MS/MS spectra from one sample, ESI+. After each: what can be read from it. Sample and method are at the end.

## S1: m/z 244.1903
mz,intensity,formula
101.060,9,C5H9O2+ (loss of C8H17NO)
115.039,5,C5H7O3+ (loss of C8H19N)
129.055,12,C6H9O3+ (loss of C7H17N)
138.055,6,
142.087,13,C7H12NO2+ (loss of C6H14O)
149.060,4,
152.144,9,C10H18N+ (loss of C3H8O3)
166.086,4,
166.159,16,C11H20N+ (loss of C2H6O3)
170.081,10,
170.154,6,C10H20NO+ (loss of C3H6O2)
181.086,7,
184.097,4,
184.170,53,C11H22NO+ (loss of C2H4O2)
195.065,4,
209.081,5,
209.117,4,
212.091,12,
226.108,3,
226.180,32,C13H24NO2+ (loss of H2O)
227.092,7,
244.191,100,precursor
ID: C13H26NO3+; most likely C13H25NO3 as [M+H]+. No structure assigned. tR 188 s.
Chance of each structure for C13H25NO3 [M+H]+: 11-acetamidoundecanoic acid, CC(=O)NCCCCCCCCCCC(=O)O: 15% | something else: 85%

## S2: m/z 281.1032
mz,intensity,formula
119.086,33,C9H11+ (loss of C5H6O6)
147.081,39,C10H11O+ (loss of C4H6O5)
159.080,32,C11H11O+ (loss of C3H6O5)
161.060,45,C10H9O2+ (loss of C4H8O4)
161.096,48,C11H13O+ (loss of C3H4O5)
175.076,61,C11H11O2+ (loss of C3H6O4)
175.112,37,C12H15O+ (loss of C2H2O5)
179.070,33,C10H11O3+ (loss of C4H6O3)
189.091,48,C12H13O2+ (loss of C2H4O4)
203.070,80,
203.107,38,C13H15O2+ (loss of CH2O4)
217.085,47,
217.122,44,
221.045,32,C11H9O5+ (loss of C3H8O)
221.082,50,C12H13O4+ (loss of C2H4O2)
235.095,53,
245.116,41,
263.053,36,
263.093,56,C14H15O5+ (loss of H2O)
263.130,45,
264.122,32,
281.102,100,precursor
ID: Ion formula C14H17O6+; adduct and structure open. tR 188 s.

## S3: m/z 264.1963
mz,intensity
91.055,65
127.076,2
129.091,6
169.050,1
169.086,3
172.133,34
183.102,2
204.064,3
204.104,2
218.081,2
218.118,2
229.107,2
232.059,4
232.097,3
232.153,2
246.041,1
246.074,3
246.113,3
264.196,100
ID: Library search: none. Formula candidates: C16H26NO2+ (43% of fragment height). Top candidate: [M+H]+ of C16H25NO2. Under C16H26NO2+: assigned ions: 172.133 C9H18NO2+, 129.091 C7H13O2+, 91.055 C7H7+. tR 189 s.

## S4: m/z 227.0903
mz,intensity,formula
93.070,22,C7H9+ (loss of C4H6O5)
105.070,20,C8H9+ (loss of C3H6O5)
107.050,22,C7H7O+ (loss of C4H8O4)
109.065,19,C7H9O+ (loss of C4H6O4)
111.044,50,C6H7O2+ (loss of C5H8O3)
121.065,42,C8H9O+ (loss of C3H6O4)
125.061,37,C7H9O2+ (loss of C4H6O3)
133.065,34,C9H9O+ (loss of C2H6O4)
135.044,42,C8H7O2+ (loss of C3H8O3)
135.081,21,C9H11O+ (loss of C2H4O4)
139.076,25,C8H11O2+ (loss of C3H4O3)
149.060,76,C9H9O2+ (loss of C2H6O3)
153.055,48,C8H9O3+ (loss of C3H6O2)
163.075,24,C10H11O2+ (loss of CH2O2 + H2O)
167.070,100,C9H11O3+ (loss of C2H4O2)
177.055,44,C10H9O3+ (loss of CH6O2)
181.086,76,C10H13O3+ (loss of CH2O2)
195.029,19,
195.065,70,C10H11O4+ (loss of CH4O)
209.045,30,
209.081,35,C11H13O4+ (loss of H2O)
227.092,48,precursor
ID: C11H15O5+; most likely C11H14O5 as [M+H]+. No structure assigned. tR 189 s.

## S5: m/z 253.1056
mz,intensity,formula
105.070,40,C8H9+ (loss of C5H8O5)
119.086,50,C9H11+ (loss of C4H6O5)
133.065,37,C9H9O+ (loss of C4H8O4)
133.102,32,C10H13+ (loss of C3H4O5)
137.060,32,C8H9O2+ (loss of C5H8O3)
147.081,66,C10H11O+ (loss of C3H6O4)
151.076,38,C9H11O2+ (loss of C4H6O3)
161.060,37,C10H9O2+ (loss of C3H8O3)
161.096,40,C11H13O+ (loss of C2H4O4)
165.054,42,C9H9O3+ (loss of C4H8O2)
165.091,44,C10H13O2+ (loss of C3H4O3)
175.075,68,C11H11O2+ (loss of C2H6O3)
179.069,39,
189.091,52,C12H13O2+ (loss of CH2O2 + H2O)
193.049,72,
193.085,77,
207.066,40,C11H11O4+ (loss of C2H6O)
207.101,66,
221.043,34,
235.059,35,
235.096,92,
253.107,100,precursor
ID: Ion formula C13H17O5+; adduct and structure open. A better scan would help confirm this. tR 190 s.

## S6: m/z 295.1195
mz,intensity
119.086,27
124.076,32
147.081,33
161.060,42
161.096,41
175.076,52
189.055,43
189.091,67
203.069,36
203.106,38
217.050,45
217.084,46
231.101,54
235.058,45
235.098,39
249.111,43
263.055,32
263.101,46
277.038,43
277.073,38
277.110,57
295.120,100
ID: Probably not a sample metabolite as such: calcium adduct ion, CaC12H24O4Na+. tR 193 s.

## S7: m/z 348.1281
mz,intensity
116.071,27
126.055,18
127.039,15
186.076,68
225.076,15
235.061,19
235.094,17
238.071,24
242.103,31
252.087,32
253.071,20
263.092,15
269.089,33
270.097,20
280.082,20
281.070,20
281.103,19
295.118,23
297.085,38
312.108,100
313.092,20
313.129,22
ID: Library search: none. Formula candidates: C14H22NO9+ (83% of fragment height). Under C14H22NO9+: fragments: 313.092 C14H17O8+, 312.108 C14H18NO7+, 280.082 C13H14NO6+, 270.097 C12H16NO6+, 269.089 C9H17O9+, 253.071 C12H13O6+, 252.087 C12H14NO5+, 242.103 C11H16NO5+, 238.071 C11H12NO5+, 235.061 C12H11O5+, 225.076 C11H13O5+, 186.076 C8H12NO4+, 127.039 C6H7O3+. Losses from the precursor: H2O + NH3 to 313.092, 2 H2O to 312.108, C6H10O5 to 186.076. tR 194 s.

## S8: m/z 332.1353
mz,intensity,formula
167.071,42,C9H11O3+ (loss of C5H11NO5)
177.055,29,C10H9O3+ (loss of C4H13NO5)
191.071,30,C11H11O3+ (loss of C3H11NO5)
191.107,28,C12H15O2+ (loss of C2H7NO6)
195.065,62,C10H11O4+ (loss of C4H11NO4)
205.050,32,C11H9O4+ (loss of C3H13NO4)
219.066,46,C12H11O4+ (loss of C2H11NO4)
219.101,30,C13H15O3+ (loss of CH7NO5)
233.117,29,
237.076,70,C12H13O5+ (loss of C2H9NO3)
251.092,34,C13H15O5+ (loss of CH7NO3)
251.129,41,
255.086,28,
261.114,32,
265.072,53,C13H13O6+ (loss of CH9NO2)
269.103,40,C13H17O6+ (loss of CH5NO2)
279.088,38,C14H15O6+ (loss of 2 H2O + NH3)
279.124,57,
283.083,44,C13H15O7+ (loss of CH7NO)
297.098,100,C14H17O7+ (loss of H2O + NH3)
297.134,71,
315.108,32,C14H19O8+ (loss of NH3)
ID: C14H22NO8+; most likely C14H18O8 as [M+NH4]+. No structure assigned. tR 194 s.

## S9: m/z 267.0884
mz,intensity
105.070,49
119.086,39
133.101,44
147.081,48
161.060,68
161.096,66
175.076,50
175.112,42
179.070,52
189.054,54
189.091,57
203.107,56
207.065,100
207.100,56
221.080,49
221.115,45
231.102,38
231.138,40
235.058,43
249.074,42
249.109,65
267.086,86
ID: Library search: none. Formula: undetermined. By mass alone: 133.101 C10H13+, 119.086 C9H11+, 105.070 C8H9+. tR 194 s.

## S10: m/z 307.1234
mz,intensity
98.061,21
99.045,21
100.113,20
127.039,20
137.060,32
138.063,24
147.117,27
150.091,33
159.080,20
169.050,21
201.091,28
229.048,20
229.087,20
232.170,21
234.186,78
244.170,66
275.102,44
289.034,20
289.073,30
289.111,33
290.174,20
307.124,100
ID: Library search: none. Formula: undetermined. By mass alone: 100.113 C6H14N+, 99.045 C5H7O2+, 98.061 C5H8NO+. tR 194 s.

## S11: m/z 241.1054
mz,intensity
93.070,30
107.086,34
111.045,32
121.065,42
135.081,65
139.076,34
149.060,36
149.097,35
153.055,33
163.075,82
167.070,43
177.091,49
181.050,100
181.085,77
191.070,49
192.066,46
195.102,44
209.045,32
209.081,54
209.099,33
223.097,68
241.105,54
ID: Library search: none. Formula: undetermined. Losses from the precursor: H2O to 223.097, CH2O2 to 195.102, C2H4O2 to 181.085, CH2O2 + H2O to 177.091. tR 196 s.

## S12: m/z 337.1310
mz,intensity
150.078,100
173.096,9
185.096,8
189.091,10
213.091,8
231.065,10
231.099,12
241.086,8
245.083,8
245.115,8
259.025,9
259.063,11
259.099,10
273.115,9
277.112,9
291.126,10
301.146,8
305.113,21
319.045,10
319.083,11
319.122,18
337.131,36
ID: Tentative composition C17H21O7+. Much of the strong signal is not assigned to this ion. tR 197 s.

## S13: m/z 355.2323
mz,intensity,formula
81.071,49,C6H9+
87.045,32,C4H7O2+
89.060,100,C4H9O2+
99.081,79,C6H11O+
133.086,71,C6H13O3+
143.107,51,C8H15O2+
175.075,15,
187.133,20,C10H19O3+ (loss of C6H16O5)
189.091,14,C12H13O2+ (loss of C4H22O6)
203.069,13,
217.049,16,
217.085,15,
231.065,13,
231.101,19,
245.044,12,
259.096,12,
277.072,19,
277.108,14,
291.124,16,
319.119,14,
323.074,13,
337.129,16,
ID: C16H35O8+; most likely C16H34O8 as [M+H]+. No structure assigned. tR 197 s.

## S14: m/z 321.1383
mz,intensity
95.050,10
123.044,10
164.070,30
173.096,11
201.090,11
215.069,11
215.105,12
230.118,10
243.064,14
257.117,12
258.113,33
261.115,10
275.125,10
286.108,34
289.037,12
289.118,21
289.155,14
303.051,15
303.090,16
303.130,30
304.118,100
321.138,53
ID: Reads as metal adduct ion. tR 198 s.

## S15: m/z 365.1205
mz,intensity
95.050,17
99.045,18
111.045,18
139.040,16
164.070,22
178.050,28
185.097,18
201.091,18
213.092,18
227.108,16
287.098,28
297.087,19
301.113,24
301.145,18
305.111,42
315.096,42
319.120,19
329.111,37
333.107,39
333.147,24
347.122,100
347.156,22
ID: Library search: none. Formula: undetermined. By mass alone: 111.045 C6H7O2+, 99.045 C5H7O2+, 95.050 C6H7O+. tR 199 s.

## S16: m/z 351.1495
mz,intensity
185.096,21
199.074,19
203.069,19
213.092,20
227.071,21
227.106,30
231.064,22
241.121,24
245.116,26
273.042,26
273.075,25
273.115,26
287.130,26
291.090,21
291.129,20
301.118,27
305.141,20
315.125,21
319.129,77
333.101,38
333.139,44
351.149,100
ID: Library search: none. Formula: undetermined. Losses from the precursor: H2O to 333.139, C2H4O2 to 291.129. tR 200 s.

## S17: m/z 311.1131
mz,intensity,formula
159.081,46,C11H11O+ (loss of C4H8O6)
163.076,49,C10H11O2+ (loss of C5H8O5)
173.096,45,C12H13O+ (loss of C3H6O6)
187.076,54,C12H11O2+ (loss of C3H8O5)
191.070,80,C11H11O3+ (loss of C4H8O4)
201.091,42,C13H13O2+ (loss of C2H6O5)
205.049,46,C11H9O4+ (loss of C4H10O3)
205.086,63,C12H13O3+ (loss of C3H6O4)
215.106,43,C14H15O2+ (loss of CH4O5)
219.065,72,C12H11O4+ (loss of C3H8O3)
219.100,43,
233.080,100,
233.116,43,
247.132,41,
251.090,52,
261.075,49,
265.108,45,C14H17O5+ (loss of CH2O2)
275.129,52,
279.089,57,C14H15O6+ (loss of CH4O)
293.103,59,C15H17O6+ (loss of H2O)
293.139,49,
311.112,98,precursor
ID: Ion formula C15H19O7+; adduct and structure open. Another ion of the same compound would help confirm this. tR 200 s.

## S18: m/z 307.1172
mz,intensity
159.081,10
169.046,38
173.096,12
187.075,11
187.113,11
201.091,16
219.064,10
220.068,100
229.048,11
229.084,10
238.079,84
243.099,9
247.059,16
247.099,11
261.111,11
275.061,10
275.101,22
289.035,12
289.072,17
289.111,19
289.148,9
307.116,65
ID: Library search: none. Formula: undetermined. tR 201 s.

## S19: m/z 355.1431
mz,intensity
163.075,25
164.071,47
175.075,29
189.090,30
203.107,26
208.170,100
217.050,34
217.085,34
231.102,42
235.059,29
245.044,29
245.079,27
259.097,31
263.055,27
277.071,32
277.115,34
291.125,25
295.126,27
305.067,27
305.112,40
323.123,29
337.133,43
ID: Reads as metal adduct ion. tR 202 s.

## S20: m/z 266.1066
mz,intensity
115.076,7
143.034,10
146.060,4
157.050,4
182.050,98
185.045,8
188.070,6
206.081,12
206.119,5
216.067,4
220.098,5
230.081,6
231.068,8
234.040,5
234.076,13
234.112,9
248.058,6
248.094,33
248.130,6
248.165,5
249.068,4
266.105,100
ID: Probably not a sample metabolite as such: calcium adduct ion, CaC12H20NO3+. tR 202 s.

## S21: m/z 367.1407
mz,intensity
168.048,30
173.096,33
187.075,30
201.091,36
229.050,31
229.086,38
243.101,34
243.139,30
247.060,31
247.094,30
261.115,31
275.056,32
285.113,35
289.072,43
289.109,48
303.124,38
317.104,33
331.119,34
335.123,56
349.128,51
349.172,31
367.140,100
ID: Probably not a sample metabolite as such: calcium adduct ion, CaC15H28O6Na+. tR 204 s.

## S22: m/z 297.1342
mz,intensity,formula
145.101,42,C11H13+ (loss of C4H8O6)
159.082,39,C11H11O+ (loss of C4H10O5)
163.076,50,C10H11O2+ (loss of C5H10O4)
173.096,58,C12H13O+ (loss of C3H8O5)
177.055,73,C10H9O3+ (loss of C5H12O3)
177.091,55,C11H13O2+ (loss of C4H8O4)
191.070,74,C11H11O3+ (loss of C4H10O3)
191.107,49,C12H15O2+ (loss of C3H6O4)
201.091,46,C13H13O2+ (loss of C2H8O4)
205.049,64,
205.085,53,
205.122,41,C13H17O2+ (loss of C2H4O4)
219.066,93,C12H11O4+ (loss of C3H10O2)
219.101,78,C13H15O3+ (loss of C2H6O3)
233.116,74,
237.051,100,
237.077,81,C12H13O5+ (loss of C3H8O)
251.129,40,C14H19O4+ (loss of CH2O2)
261.113,40,C15H17O4+ (loss of 2 H2O)
265.073,67,
279.125,66,C15H19O5+ (loss of H2O)
297.135,59,precursor
ID: Tentative composition C15H21O6+. tR 205 s.
Chance of each structure for C15H20O6 [M+H]+: Cyclocalopin A, CC1=CCC2(C(O)C1=O)C1C(C)COC(=O)C1OC2(C)O: 15% | something else: 85%

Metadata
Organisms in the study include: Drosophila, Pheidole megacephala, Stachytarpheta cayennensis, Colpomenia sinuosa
Instrument: Q Exactive
Extract: methanol (100%)
Material: seawater dissolved organic matter
Method: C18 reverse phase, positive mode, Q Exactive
Latitude and longitude as deposited: 21.64 N, 158.06 W
Data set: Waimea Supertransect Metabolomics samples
